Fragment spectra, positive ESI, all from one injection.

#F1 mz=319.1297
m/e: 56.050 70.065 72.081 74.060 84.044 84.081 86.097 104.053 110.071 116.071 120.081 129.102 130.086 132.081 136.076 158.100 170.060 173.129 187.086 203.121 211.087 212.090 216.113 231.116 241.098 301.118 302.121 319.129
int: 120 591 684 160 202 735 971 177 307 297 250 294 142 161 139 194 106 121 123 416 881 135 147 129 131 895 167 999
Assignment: Likely formula C16H18N2O5 ([M+H]+, ion C16H19N2O5+). This scan alone may not settle the call. Confidence 0.72. Retention time: 1.5 min.
Fragment ions: 56.050 C3H6N+; 70.065 C4H8N+; 72.081 C4H10N+; 74.060 C3H8NO+; 84.044 C4H6NO+; 84.081 C5H10N+; 86.097 C5H12N+; 116.071 C5H10NO2+; 132.081 C9H10N+ (C7H9NO5 lost); 136.076 C8H10NO+ (C8H9NO4 lost); 170.060 C11H8NO+ (C5H11NO4 lost); 187.086 C11H11N2O+ (C5H8O4 lost); 211.087 C13H11N2O+ (C3H8O4 lost); 216.113 C14H16O2+•; 241.098 C14H13N2O2+ (C2H6O3 lost); 301.118 C16H17N2O4+ (H2O lost); 319.129 C16H19N2O5+ (precursor)
Candidates for C16H18N2O5 [M+H]+, with the chance of each: 1-(9H-pyrido[3,4-b]indol-1-yl)pentane-1,2,3,4,5-pentol, OCC(O)C(O)C(O)C(O)c1nccc2c1[nH]c1ccccc12 (in silico) 8%; OCc1cc2c([nH]c3ccccc32)c(C(O)C(O)C(O)CO)n1 4%; 1-(1H-perimidin-2-yl)pentane-1,2,3,4,5-pentol, OCC(O)C(O)C(O)C(O)C1=Nc2cccc3cccc(c23)N1 3%; other 85%

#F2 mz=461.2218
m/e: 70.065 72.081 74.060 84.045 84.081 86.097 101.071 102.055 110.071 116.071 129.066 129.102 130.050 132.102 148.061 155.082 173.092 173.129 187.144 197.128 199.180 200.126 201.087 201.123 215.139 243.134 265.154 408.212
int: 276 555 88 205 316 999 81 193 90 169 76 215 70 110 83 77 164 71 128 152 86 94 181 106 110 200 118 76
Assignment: Likely formula C19H32N4O9 ([M+H]+, ion C19H33N4O9+). Likely class: Polypeptides. This scan alone may not settle the call. Confidence 0.78. Retention time: 1.5 min.
Fragment ions: 70.065 C4H8N+; 72.081 C4H10N+; 74.060 C3H8NO+; 84.045 C4H6NO+; 84.081 C5H10N+; 86.097 C5H12N+; 101.071 C4H9N2O+; 102.055 C4H8NO2+; 110.071 C5H8N3+; 116.071 C5H10NO2+; 129.066 C5H9N2O2+; 130.050 C5H8NO3+; 132.102 C6H14NO2+; 148.061 C5H10NO4+; 155.082 C7H11N2O2+; 173.092 C7H13N2O3+; 173.129 C8H17N2O2+; 187.144 C9H19N2O2+; 197.128 C10H17N2O2+; 199.180 C11H23N2O+; 201.087 C8H13N2O4+; 201.123 C9H17N2O3+; 215.139 C10H19N2O3+; 243.134 C11H19N2O4+; 265.154 C14H21N2O3+ (C5H12N2O6 lost)

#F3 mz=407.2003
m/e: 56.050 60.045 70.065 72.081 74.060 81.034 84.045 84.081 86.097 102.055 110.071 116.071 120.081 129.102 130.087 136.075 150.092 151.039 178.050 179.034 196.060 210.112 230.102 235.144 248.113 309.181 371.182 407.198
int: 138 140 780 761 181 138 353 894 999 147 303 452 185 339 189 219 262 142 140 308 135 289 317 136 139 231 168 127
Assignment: Small ions: 150.092 C9H12NO+, 116.071 C5H10NO2+, 102.055 C4H8NO2+, 86.097 C5H12N+, 84.081 C5H10N+, 84.045 C4H6NO+, 81.034 C5H5O+, 74.060 C3H8NO+, 72.081 C4H10N+, 70.065 C4H8N+, 60.045 C2H6NO+, 56.050 C3H6N+. Retention time: 1.4 min.

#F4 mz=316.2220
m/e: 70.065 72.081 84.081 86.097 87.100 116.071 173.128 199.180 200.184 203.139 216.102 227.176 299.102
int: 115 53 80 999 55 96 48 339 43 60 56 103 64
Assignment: Likely formula C15H29N3O4 ([M+H]+, ion C15H30N3O4+). This scan alone may not settle the call. Confidence 0.89. Retention time: 1.4 min.
Fragment ions: 70.065 C4H8N+; 72.081 C4H10N+; 84.081 C5H10N+; 86.097 C5H12N+; 116.071 C5H10NO2+; 173.128 C8H17N2O2+ (C7H13NO2 lost); 199.180 C11H23N2O+ (C4H7NO3 lost); 203.139 C9H19N2O3+ (C6H11NO lost); 227.176 C12H23N2O2+ (C3H7NO2 lost)

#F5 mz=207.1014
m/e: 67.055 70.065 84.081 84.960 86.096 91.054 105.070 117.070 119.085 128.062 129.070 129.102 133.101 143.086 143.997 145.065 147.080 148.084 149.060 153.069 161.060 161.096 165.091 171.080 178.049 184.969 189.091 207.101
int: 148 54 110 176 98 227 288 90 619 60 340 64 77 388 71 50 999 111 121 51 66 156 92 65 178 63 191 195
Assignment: Losses from the precursor: H2O to 189.091, CH2O2 to 161.096, C2H4O2 to 147.080, CH2O2 + H2O to 143.086. Small ions: 143.086 C11H11+, 133.101 C10H13+, 129.070 C10H9+, 119.085 C9H11+, 117.070 C9H9+, 105.070 C8H9+, 91.054 C7H7+, 86.096 C5H12N+, 84.081 C5H10N+, 70.065 C4H8N+, 67.055 C5H7+. Retention time: 1.4 min.

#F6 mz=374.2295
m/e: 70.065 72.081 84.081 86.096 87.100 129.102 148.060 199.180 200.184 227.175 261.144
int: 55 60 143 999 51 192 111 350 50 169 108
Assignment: [M+H]+ of C17H31N3O6; a weak lead is Ile-Ile-Glu, CCC(C)C(N)C(=O)NC(C(=O)NC(CCC(=O)O)C(=O)O)C(C)CC or something close to it. Confidence 0.51. Retention time: 1.5 min.
Fragment ions: 70.065 C4H8N+; 72.081 C4H10N+; 84.081 C5H10N+; 86.096 C5H12N+; 148.060 C5H10NO4+; 199.180 C11H23N2O+ (C6H9NO5 lost); 227.175 C12H23N2O2+ (C5H9NO4 lost); 261.144 C11H21N2O5+ (C6H11NO lost)
Candidates for C17H31N3O6 [M+H]+, with the chance of each: Ile-Ile-Glu, CCC(C)C(N)C(=O)NC(C(=O)NC(CCC(=O)O)C(=O)O)C(C)CC 17%; Leu-Leu-Glu, CC(C)CC(N)C(=O)NC(CC(C)C)C(=O)NC(CCC(=O)O)C(=O)O 10%; Ile-Leu-Glu, CCC(C)C(N)C(=O)NC(CC(C)C)C(=O)NC(CCC(=O)O)C(=O)O 7%; Leu-Ile-Glu, CCC(C)C(NC(=O)C(N)CC(C)C)C(=O)NC(CCC(=O)O)C(=O)O 5%; other 61%

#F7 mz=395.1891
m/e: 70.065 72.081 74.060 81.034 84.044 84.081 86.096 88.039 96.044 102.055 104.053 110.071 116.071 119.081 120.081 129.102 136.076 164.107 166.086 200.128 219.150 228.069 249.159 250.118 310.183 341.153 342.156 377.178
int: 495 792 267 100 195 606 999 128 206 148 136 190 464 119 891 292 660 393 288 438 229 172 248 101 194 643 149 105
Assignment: [M+H]+ of C18H26N4O6; a weak lead is Gln-Thr-Phe, CC(O)C(NC(=O)C(N)CCC(N)=O)C(=O)NC(Cc1ccccc1)C(=O)O or something close to it. This scan alone may not settle the call. Confidence 0.56. Retention time: 1.4 min.
Fragment ions: 70.065 C4H8N+; 72.081 C4H10N+; 74.060 C3H8NO+; 81.034 C5H5O+; 84.044 C4H6NO+; 84.081 C5H10N+; 86.096 C5H12N+; 88.039 C3H6NO2+; 96.044 C5H6NO+; 102.055 C4H8NO2+; 110.071 C5H8N3+; 116.071 C5H10NO2+; 119.081 C4H11N2O2+; 136.076 C8H10NO+; 164.107 C10H14NO+; 166.086 C9H12NO2+; 200.128 C10H18NO3+ (C8H9N3O3 lost); 219.150 C13H19N2O+ (C5H8N2O5 lost); 249.159 C14H21N2O2+ (C4H6N2O4 lost); 250.118 C12H16N3O3+ (C6H11NO3 lost)
Candidates for C18H26N4O6 [M+H]+, with the chance of each: Gln-Thr-Phe, CC(O)C(NC(=O)C(N)CCC(N)=O)C(=O)NC(Cc1ccccc1)C(=O)O 56%; other 44%

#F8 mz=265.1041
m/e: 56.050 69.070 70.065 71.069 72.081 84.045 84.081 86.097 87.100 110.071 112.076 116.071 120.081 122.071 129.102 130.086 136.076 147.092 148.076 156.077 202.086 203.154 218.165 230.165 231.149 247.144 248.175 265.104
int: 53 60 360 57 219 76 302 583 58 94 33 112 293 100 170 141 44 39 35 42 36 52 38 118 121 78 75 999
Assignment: Small ions: 147.092 C9H11N2+, 116.071 C5H10NO2+, 84.045 C4H6NO+, 72.081 C4H10N+, 70.065 C4H8N+, 69.070 C5H9+, 56.050 C3H6N+. Tentative formulas, best first: C10H13N6O3+ 0.25. Retention time: 1.4 min.

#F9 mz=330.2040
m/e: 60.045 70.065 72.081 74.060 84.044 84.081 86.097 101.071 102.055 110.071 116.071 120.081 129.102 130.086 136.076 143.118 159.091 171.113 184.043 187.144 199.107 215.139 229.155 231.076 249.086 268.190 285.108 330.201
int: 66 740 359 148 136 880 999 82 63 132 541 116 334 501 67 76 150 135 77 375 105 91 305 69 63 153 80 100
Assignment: Likely formula C15H27N3O5 ([M+H]+, ion C15H28N3O5+). Confidence 0.86. Retention time: 1.4 min.
Fragment ions: 60.045 C2H6NO+; 70.065 C4H8N+; 72.081 C4H10N+; 74.060 C3H8NO+; 84.044 C4H6NO+; 84.081 C5H10N+; 86.097 C5H12N+; 101.071 C4H9N2O+; 102.055 C4H8NO2+; 110.071 C5H8N3+; 116.071 C5H10NO2+; 136.076 C8H10NO+ (C7H18N2O4 lost); 143.118 C7H15N2O+ (C8H13NO4 lost); 159.091 C10H11N2+ (C5H17NO5 lost); 171.113 C8H15N2O2+ (C7H13NO3 lost); 187.144 C9H19N2O2+ (C6H9NO3 lost); 199.107 C9H15N2O3+ (C6H13NO2 lost); 215.139 C10H19N2O3+ (C5H9NO2 lost); 229.155 C11H21N2O3+ (C4H7NO2 lost); 330.201 C15H28N3O5+ (precursor)

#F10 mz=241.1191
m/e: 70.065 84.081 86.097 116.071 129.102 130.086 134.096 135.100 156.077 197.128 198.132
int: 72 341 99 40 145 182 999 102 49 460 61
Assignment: Likely formula C11H16N2O4 ([M+H]+, ion C11H17N2O4+). Likely class: Carboxylic acids and derivatives. Confidence 0.89. Retention time: 1.4 min.
Fragment ions: 70.065 C4H8N+ (C7H9NO4 lost); 84.081 C5H10N+ (C6H7NO4 lost); 86.097 C5H12N+ (C6H5NO4 lost); 116.071 C5H10NO2+ (C6H7NO2 lost); 134.096 C9H12N+ (C2H5NO4 lost); 197.128 C10H17N2O2+ (CO2 lost)
Candidates for C11H16N2O4 [M+H]+, with the chance of each: NC(CCCCn1cccc1C(=O)O)C(=O)O (in silico) 12%; other 88%

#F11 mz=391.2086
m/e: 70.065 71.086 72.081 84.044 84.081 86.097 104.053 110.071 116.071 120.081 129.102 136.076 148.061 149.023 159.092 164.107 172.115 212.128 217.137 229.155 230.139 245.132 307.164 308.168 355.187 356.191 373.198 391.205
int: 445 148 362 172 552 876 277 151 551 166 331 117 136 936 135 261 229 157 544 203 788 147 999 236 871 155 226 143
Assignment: Likely formula C17H30N2O8 ([M+H]+, ion C17H31N2O8+). This scan alone may not settle the call. Confidence 0.83. Retention time: 1.4 min.
Fragment ions: 70.065 C4H8N+; 71.086 C5H11+; 72.081 C4H10N+; 84.044 C4H6NO+; 84.081 C5H10N+; 86.097 C5H12N+; 116.071 C5H10NO2+; 136.076 C8H10NO+; 148.061 C5H10NO4+; 149.023 C8H5O3+; 159.092 C10H11N2+; 164.107 C10H14NO+; 212.128 C11H18NO3+ (C6H13NO5 lost); 229.155 C11H21N2O3+ (C6H10O5 lost); 230.139 C11H20NO4+ (C6H11NO4 lost); 307.164 C16H23N2O4+ (CH8O4 lost); 355.187 C17H27N2O6+ (2 H2O lost); 373.198 C17H29N2O7+ (H2O lost); 391.205 C17H31N2O8+ (precursor)
Candidates for C17H30N2O8 [M+H]+, with the chance of each: CC(C)CC(NCC(=O)C(O)C(O)C(O)CO)C(=O)N1CCCC1C(=O)O (in silico) 12%; other 88%

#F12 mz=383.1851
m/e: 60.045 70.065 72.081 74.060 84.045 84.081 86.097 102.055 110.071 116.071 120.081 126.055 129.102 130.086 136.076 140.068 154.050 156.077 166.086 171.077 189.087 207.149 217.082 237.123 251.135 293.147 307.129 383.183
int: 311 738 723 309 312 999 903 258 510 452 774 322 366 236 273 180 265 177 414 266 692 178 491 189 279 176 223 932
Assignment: Small ions: 136.076 C8H10NO+, 116.071 C5H10NO2+, 102.055 C4H8NO2+, 86.097 C5H12N+, 84.081 C5H10N+, 84.045 C4H6NO+, 74.060 C3H8NO+, 72.081 C4H10N+, 70.065 C4H8N+, 60.045 C2H6NO+. Retention time: 1.4 min.

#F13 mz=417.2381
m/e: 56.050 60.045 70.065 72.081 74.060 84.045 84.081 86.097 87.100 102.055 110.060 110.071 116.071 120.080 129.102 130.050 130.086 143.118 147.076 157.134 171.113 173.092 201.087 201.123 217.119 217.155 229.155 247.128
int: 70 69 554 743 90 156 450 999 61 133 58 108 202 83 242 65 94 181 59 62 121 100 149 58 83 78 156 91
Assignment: Small ions: 157.134 C8H17N2O+, 147.076 C5H11N2O3+, 143.118 C7H15N2O+, 130.050 C5H8NO3+, 116.071 C5H10NO2+, 102.055 C4H8NO2+, 86.097 C5H12N+, 84.081 C5H10N+, 84.045 C4H6NO+, 74.060 C3H8NO+, 72.081 C4H10N+, 70.065 C4H8N+, 60.045 C2H6NO+, 56.050 C3H6N+. Tentative formulas, best first: C23H33N2O5+ 0.36. Retention time: 1.4 min.

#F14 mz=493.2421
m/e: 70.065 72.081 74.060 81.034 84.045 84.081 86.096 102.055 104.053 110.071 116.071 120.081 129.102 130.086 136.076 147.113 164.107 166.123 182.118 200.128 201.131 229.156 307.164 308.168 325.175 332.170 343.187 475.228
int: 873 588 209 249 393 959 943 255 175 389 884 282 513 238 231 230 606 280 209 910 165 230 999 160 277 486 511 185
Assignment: Small ions: 166.123 C10H16NO+, 136.076 C8H10NO+, 116.071 C5H10NO2+, 102.055 C4H8NO2+, 86.096 C5H12N+, 84.081 C5H10N+, 84.045 C4H6NO+, 81.034 C5H5O+, 74.060 C3H8NO+, 72.081 C4H10N+, 70.065 C4H8N+. Retention time: 1.4 min.

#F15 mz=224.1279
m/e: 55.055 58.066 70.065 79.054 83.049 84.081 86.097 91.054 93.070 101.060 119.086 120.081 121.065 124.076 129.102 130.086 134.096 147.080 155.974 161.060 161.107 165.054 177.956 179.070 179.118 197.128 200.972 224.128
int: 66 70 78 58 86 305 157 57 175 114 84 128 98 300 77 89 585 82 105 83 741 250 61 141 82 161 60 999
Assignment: Tentative composition C12H18NO3+. Confidence 0.53. Retention time: 1.4 min.
Fragment ions: 55.055 C4H7+ (C8H11NO3 lost); 58.066 C3H8N+ (C9H10O3 lost); 70.065 C4H8N+ (C8H10O3 lost); 79.054 C6H7+ (C6H11NO3 lost); 83.049 C5H7O+ (C7H11NO2 lost); 84.081 C5H10N+ (C7H8O3 lost); 86.097 C5H12N+ (C7H6O3 lost); 91.054 C7H7+ (C5H11NO3 lost); 93.070 C7H9+ (C5H9NO3 lost); 101.060 C5H9O2+ (C7H9NO lost); 119.086 C9H11+ (C3H7NO3 lost); 121.065 C8H9O+ (C4H9NO2 lost); 124.076 C7H10NO+ (C5H8O2 lost); 134.096 C9H12N+ (C3H6O3 lost); 147.080 C10H11O+ (C2H7NO2 lost); 161.060 C10H9O2+ (C2H9NO lost); 165.054 C9H9O3+ (C3H9N lost); 179.070 C10H11O3+ (C2H7N lost); 224.128 C12H18NO3+ (precursor)

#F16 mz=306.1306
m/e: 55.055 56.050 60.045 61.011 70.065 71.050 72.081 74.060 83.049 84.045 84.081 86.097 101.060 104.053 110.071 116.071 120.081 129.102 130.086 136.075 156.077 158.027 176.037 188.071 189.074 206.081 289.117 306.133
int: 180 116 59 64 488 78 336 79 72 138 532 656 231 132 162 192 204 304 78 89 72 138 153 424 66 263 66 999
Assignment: Tentative composition C14H21NNaO5+. This ion alone may not settle the call. Confidence 0.56. Retention time: 1.5 min.
Fragment ions: 55.055 C4H7+; 56.050 C3H6N+; 60.045 C2H6NO+; 70.065 C4H8N+; 71.050 C4H7O+; 72.081 C4H10N+; 74.060 C3H8NO+; 83.049 C5H7O+; 84.045 C4H6NO+; 84.081 C5H10N+; 86.097 C5H12N+; 101.060 C5H9O2+; 116.071 C5H10NO2+ (C9H11NaO3 lost); 136.075 C8H10NO+ (C6H11NaO4 lost); 188.071 C11H10NO2+ (C3H11NaO3 lost); 206.081 C11H12NO3+ (C3H9NaO2 lost); 306.133 C14H21NNaO5+ (precursor)

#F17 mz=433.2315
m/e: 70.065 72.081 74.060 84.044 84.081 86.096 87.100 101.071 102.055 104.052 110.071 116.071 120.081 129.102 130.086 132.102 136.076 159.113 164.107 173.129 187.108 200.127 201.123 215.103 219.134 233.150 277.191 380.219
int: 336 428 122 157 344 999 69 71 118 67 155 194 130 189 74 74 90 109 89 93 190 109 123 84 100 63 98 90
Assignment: Likely formula C18H32N4O8 ([M+H]+, ion C18H33N4O8+). Confidence 0.71. Retention time: 1.5 min.
Fragment ions: 70.065 C4H8N+; 72.081 C4H10N+; 74.060 C3H8NO+; 84.044 C4H6NO+; 84.081 C5H10N+; 86.096 C5H12N+; 101.071 C4H9N2O+; 102.055 C4H8NO2+; 110.071 C5H8N3+; 116.071 C5H10NO2+; 132.102 C6H14NO2+; 136.076 C8H10NO+; 159.113 C7H15N2O2+; 164.107 C10H14NO+; 173.129 C8H17N2O2+; 187.108 C8H15N2O3+; 200.127 C10H18NO3+; 201.123 C9H17N2O3+; 215.103 C9H15N2O4+; 219.134 C9H19N2O4+; 233.150 C10H21N2O4+; 277.191 C16H25N2O2+ (C2H8N2O6 lost)

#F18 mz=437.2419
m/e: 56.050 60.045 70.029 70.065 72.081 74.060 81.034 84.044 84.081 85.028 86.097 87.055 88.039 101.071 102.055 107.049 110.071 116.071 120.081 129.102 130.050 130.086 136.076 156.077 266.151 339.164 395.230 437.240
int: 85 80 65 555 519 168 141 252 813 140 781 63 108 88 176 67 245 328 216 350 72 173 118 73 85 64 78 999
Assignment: Small ions: 130.050 C5H8NO3+, 116.071 C5H10NO2+, 102.055 C4H8NO2+, 101.071 C4H9N2O+, 88.039 C3H6NO2+, 87.055 C3H7N2O+, 86.097 C5H12N+, 85.028 C4H5O2+, 84.081 C5H10N+, 84.044 C4H6NO+, 74.060 C3H8NO+, 72.081 C4H10N+, 70.065 C4H8N+, 70.029 C3H4NO+, 60.045 C2H6NO+, 56.050 C3H6N+. Tentative formulas, best first: C26H33N2O4+ 0.25. Retention time: 1.5 min.

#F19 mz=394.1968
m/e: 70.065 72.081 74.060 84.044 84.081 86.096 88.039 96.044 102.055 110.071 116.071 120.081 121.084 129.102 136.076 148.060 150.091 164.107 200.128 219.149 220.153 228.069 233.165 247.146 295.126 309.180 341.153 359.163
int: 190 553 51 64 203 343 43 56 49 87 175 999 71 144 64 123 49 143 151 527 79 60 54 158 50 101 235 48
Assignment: [M+H]+ of C19H27N3O6; a weak lead is Val-Phe-Glu, CC(C)C(N)C(=O)NC(Cc1ccccc1)C(=O)NC(CCC(=O)O)C(=O)O or something close to it. Confidence 0.52. Retention time: 1.5 min.
Fragment ions: 70.065 C4H8N+; 72.081 C4H10N+; 74.060 C3H8NO+; 84.044 C4H6NO+; 84.081 C5H10N+; 86.096 C5H12N+; 88.039 C3H6NO2+; 96.044 C5H6NO+; 102.055 C4H8NO2+; 110.071 C5H8N3+; 116.071 C5H10NO2+; 136.076 C8H10NO+; 148.060 C5H10NO4+; 150.091 C9H12NO+; 164.107 C10H14NO+; 200.128 C10H18NO3+ (C9H10N2O3 lost); 219.149 C13H19N2O+ (C6H9NO5 lost); 233.165 C14H21N2O+ (C5H7NO5 lost); 309.180 C16H25N2O4+ (C3H3NO2 lost)
Candidates for C19H27N3O6 [M+H]+, with the chance of each: Val-Phe-Glu, CC(C)C(N)C(=O)NC(Cc1ccccc1)C(=O)NC(CCC(=O)O)C(=O)O 52%; other 48%

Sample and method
Organism or sample type: Mus musculus
Acquired on: Q Exactive
Preparation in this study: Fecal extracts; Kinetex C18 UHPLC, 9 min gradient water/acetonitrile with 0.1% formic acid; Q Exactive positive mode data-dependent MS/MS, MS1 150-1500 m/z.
Method: C18 UHPLC, Q Exactive, positive mode
Strain: C57BL/6N
Material: feces
Dataset: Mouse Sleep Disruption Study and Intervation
Keywords: Sleep Disruption
